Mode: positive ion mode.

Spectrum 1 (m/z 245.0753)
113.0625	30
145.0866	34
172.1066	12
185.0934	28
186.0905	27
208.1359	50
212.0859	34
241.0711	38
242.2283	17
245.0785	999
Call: Ion formula C12H14NaO4+; adduct and structure open. This ion alone may not settle the call. RT = 4.7 min

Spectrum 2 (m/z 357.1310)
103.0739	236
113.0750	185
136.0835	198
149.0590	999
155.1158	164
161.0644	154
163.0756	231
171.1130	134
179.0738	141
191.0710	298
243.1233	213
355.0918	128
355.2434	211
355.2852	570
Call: Best ion formula, uncertain: C20H21O6+. This ion alone may not settle the call. Some main peaks are unassigned, so the spectrum may be mixed. RT = 5.4 min

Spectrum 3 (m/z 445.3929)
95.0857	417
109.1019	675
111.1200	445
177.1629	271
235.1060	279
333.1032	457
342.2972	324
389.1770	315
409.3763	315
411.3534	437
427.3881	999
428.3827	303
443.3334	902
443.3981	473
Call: Losses from the precursor: 2 H2O to 409.3763. Low-mass fragments fit 109.1019 C8H13+. RT = 8.7 min

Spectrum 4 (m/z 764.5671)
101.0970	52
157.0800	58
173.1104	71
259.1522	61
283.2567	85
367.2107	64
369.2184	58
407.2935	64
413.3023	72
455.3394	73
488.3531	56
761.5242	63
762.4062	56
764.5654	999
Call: Best ion formula, uncertain: C42H79NNaO9+. This ion alone may not settle the call. RT = 9.0 min

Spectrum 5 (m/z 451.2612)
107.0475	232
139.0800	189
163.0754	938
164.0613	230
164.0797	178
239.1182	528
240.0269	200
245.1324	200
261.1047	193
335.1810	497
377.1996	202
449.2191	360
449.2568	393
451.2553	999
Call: Tentative formulas, best first: C24H39N2O4S+, score 0.10. RT = 4.0 min

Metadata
Species: Homo sapiens
Instrument: maXis
Treatment: decomposition of donor body outdoors
Material: skin swab
Method: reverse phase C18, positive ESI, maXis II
Clinical group: deceased
Extract: 80% methanol
Study: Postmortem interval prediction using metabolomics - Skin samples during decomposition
